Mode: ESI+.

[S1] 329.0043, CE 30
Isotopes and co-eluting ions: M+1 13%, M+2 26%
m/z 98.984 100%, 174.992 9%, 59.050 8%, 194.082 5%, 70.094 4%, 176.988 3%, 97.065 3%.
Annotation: Reads as inorganic or metal-containing ion. A better scan would help confirm this. Elutes at 11.2 min.

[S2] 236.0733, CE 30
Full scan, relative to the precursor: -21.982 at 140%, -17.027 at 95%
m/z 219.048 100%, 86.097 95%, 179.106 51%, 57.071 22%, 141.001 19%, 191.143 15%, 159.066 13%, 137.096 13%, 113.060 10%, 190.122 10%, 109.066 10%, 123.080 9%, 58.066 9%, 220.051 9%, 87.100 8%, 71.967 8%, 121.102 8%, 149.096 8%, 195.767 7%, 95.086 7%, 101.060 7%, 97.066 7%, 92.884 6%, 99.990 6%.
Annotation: Tentatively Diphenylsulfone, O=S(=O)(c1ccccc1)c1ccccc1 (C12H10O2S, [M+NH4]+). Elutes at 11.3 min.

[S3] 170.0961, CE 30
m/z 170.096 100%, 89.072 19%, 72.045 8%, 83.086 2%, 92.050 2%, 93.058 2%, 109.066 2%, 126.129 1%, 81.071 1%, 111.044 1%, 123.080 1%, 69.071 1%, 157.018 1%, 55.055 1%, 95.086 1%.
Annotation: Composition C12H12N+; not identified further. Elutes at 11.2 min.

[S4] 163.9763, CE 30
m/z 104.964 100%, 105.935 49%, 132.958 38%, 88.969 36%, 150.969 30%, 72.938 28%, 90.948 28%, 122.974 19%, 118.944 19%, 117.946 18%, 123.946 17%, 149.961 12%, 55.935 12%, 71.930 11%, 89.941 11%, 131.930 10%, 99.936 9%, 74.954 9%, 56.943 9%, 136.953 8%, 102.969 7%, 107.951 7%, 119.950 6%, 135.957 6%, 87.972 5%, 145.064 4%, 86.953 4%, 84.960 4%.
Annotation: Reads as inorganic or metal-containing ion. Elutes at 11.3 min.

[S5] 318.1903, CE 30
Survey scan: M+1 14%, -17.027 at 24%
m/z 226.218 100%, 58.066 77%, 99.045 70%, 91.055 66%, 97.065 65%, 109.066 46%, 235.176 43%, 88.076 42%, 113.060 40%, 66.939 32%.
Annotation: Tentative composition C15H28NO6+. Elutes at 11.2 min.
Peak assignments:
- 113.060 C6H9O2+
- 109.066 C7H9O+
- 99.045 C5H7O2+
- 97.065 C6H9O+
- 91.055 C7H7+
- 88.076 C4H10NO+
- 58.066 C3H8N+

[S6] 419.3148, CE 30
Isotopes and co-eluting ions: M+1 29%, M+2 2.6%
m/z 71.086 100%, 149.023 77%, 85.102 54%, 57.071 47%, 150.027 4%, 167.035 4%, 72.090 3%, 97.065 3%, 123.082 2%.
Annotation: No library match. No formula scored well. By mass alone: 85.102 C6H13+, 71.086 C5H11+. Elutes at 11.2 min.

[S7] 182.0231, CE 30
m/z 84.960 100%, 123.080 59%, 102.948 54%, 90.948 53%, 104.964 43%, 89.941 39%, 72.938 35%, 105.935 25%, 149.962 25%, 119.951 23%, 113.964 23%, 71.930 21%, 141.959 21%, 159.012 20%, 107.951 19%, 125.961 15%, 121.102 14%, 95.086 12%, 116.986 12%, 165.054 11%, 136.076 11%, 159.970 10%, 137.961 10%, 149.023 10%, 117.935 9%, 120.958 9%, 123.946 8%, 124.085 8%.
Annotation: Reads as inorganic or metal-containing ion. Elutes at 11.2 min.

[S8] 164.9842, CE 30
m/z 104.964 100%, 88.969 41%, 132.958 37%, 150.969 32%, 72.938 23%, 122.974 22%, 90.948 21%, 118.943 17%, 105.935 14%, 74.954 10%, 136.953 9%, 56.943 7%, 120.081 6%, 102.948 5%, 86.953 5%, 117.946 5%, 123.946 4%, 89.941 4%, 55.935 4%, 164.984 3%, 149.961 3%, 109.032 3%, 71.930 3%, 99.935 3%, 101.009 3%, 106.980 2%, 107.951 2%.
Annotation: Reads as inorganic or metal-containing ion. Elutes at 11.2 min.

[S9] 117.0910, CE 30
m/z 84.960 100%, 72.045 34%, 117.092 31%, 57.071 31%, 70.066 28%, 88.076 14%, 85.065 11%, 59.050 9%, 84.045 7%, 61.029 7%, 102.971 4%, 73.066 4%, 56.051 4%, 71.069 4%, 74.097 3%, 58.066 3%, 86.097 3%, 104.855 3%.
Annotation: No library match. No formula scored well. Losses from the precursor: C2H4O2 to 57.071. By mass alone: 88.076 C4H10NO+, 85.065 C5H9O+, 72.045 C3H6NO+. The spectrum may be mixed. Elutes at 11.2 min.

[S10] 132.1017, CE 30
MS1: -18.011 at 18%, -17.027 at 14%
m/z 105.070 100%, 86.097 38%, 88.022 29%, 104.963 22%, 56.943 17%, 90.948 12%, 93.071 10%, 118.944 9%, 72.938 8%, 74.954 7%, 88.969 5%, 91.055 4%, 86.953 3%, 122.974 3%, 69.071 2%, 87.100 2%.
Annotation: Composition C6H14NO2+; not identified further. Much of the strong signal is not assigned to this ion. Elutes at 11.2 min.

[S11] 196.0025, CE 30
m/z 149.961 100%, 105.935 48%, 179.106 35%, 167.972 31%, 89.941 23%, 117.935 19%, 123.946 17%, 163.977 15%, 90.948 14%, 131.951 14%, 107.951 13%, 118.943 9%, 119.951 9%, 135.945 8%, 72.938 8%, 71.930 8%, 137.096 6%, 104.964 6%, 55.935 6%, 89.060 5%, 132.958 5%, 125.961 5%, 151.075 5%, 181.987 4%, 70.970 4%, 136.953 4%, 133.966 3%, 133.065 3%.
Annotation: Reads as inorganic or metal-containing ion. Elutes at 11.2 min.

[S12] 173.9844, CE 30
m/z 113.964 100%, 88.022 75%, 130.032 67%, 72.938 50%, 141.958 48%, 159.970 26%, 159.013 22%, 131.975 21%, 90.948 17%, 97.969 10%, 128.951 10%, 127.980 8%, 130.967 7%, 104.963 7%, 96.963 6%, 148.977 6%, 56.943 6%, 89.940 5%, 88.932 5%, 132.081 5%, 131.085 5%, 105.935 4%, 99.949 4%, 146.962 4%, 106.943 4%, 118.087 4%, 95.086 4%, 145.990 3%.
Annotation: Reads as inorganic or metal-containing ion. Elutes at 11.3 min.

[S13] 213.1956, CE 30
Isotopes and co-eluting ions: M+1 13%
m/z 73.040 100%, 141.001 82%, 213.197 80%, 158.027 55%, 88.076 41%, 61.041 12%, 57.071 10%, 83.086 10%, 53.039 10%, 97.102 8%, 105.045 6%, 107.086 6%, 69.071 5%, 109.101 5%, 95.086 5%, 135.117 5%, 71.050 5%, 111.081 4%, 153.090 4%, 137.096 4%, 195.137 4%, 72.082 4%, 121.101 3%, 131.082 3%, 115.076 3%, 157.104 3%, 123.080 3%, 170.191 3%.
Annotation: Likely formula C12H24N2O ([M+H]+, ion C12H25N2O+). Elutes at 11.2 min.
Structure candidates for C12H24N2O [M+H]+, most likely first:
- CCCCCCCCC=CCNC(N)=O (in silico): 0.11
- 5-nonyl-4,5-dihydro-1,3-oxazol-2-amine, CCCCCCCCCC1CN=C(N)O1: 0.03
- other: 0.86
Peak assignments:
- 213.197 C12H25N2O+ (precursor)
- 135.117 C10H15+
- 111.081 C7H11O+
- 109.101 C8H13+
- 107.086 C8H11+
- 97.102 C7H13+
- 95.086 C7H11+
- 88.076 C4H10NO+
- 83.086 C6H11+
- 73.040 C2H5N2O+
- 71.050 C4H7O+
- 69.071 C5H9+
- 57.071 C4H9+
- 53.039 C4H5+

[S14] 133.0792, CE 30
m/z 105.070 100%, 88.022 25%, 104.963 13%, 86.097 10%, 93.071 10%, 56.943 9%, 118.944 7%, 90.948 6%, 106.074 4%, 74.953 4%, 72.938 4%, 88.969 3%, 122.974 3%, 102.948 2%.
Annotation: Tentative composition C5H13N2S+. Much of the strong signal is not assigned to this ion. Elutes at 11.2 min.

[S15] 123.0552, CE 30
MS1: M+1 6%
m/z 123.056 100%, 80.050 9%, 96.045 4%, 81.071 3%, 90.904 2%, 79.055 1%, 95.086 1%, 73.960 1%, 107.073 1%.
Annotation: [M+H]+ of C6H6N2O, probably Nicotinamide, NC(=O)c1cccnc1. Likely class: Pyridines and derivatives. Elutes at 11.3 min.
Structure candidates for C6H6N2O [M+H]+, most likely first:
- Nicotinamide, NC(=O)c1cccnc1: 0.88
- Isonicotinamide, NC(=O)c1ccncc1: 0.06
- other: 0.06
Peak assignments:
- 123.056 C6H7N2O+ (precursor)
- 96.045 C5H6NO+
- 80.050 C5H6N+

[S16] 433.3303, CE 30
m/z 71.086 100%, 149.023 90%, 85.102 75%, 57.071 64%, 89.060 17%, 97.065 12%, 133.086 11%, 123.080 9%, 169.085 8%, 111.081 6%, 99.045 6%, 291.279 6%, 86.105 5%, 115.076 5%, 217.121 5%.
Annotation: Likely formula C27H44O4 ([M+H]+, ion C27H45O4+). Likely class: Benzene and substituted derivatives. Elutes at 11.2 min.
Structure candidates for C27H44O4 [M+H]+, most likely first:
- CC(C)CCCCCCCOC(=O)c1ccccc1C(=O)OCCCCCCC(C)C: 0.14
- 2-O-decyl 1-O-nonyl benzene-1,2-dicarboxylate, CCCCCCCCCCOC(=O)c1ccccc1C(=O)OCCCCCCCCC: 0.09
- other: 0.77
Peak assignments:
- 149.023 C8H5O3+
- 123.080 C8H11O+
- 115.076 C6H11O2+
- 111.081 C7H11O+
- 99.045 C5H7O2+
- 97.065 C6H9O+
- 85.102 C6H13+
- 71.086 C5H11+
- 57.071 C4H9+

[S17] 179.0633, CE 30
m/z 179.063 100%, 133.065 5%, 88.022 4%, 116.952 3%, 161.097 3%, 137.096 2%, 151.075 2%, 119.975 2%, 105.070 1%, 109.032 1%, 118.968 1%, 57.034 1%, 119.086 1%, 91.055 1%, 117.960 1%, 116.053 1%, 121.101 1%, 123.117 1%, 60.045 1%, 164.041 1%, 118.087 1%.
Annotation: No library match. No formula scored well. By mass alone: 119.086 C9H11+, 118.087 C5H12NO2+, 105.070 C8H9+, 91.055 C7H7+. Often a marker: 91.055 (benzyl or tropylium); isomers are possible. Elutes at 11.1 min.

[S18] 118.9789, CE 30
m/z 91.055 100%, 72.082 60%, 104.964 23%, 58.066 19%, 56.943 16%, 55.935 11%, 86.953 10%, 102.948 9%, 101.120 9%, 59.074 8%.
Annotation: Reads as inorganic or metal-containing ion. A better scan would help confirm this. Elutes at 11.3 min.

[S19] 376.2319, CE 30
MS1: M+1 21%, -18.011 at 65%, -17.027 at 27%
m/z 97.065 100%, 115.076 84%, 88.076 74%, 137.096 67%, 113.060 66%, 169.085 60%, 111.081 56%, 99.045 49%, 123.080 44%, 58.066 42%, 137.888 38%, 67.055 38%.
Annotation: Tentative composition C18H34NO7+. Elutes at 11.2 min.
Peak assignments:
- 137.096 C9H13O+
- 123.080 C8H11O+
- 115.076 C6H11O2+
- 113.060 C6H9O2+
- 111.081 C7H11O+
- 99.045 C5H7O2+
- 97.065 C6H9O+
- 88.076 C4H10NO+
- 67.055 C5H7+
- 58.066 C3H8N+

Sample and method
Species: Homo sapiens
Acquired on: Agilent 6545 QTOF
Strain: MDA-MB-231
Genotype: control (empty vector)
Extract: 80% methanol
Material: breast cancer cells
Sample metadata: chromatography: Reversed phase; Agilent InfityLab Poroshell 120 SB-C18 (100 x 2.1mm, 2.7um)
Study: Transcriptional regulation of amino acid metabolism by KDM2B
